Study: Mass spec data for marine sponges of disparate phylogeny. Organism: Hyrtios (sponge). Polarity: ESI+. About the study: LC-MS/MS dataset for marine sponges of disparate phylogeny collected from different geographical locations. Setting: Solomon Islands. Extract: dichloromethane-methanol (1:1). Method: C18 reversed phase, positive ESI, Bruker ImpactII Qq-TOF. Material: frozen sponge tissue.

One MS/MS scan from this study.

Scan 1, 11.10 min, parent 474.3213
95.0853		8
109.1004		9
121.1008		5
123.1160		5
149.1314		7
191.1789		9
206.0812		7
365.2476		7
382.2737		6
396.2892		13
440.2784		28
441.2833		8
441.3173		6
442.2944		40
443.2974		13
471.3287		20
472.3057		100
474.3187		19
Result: Composition C28H44NO5+; not identified further. Another ion of the same compound would help confirm this.
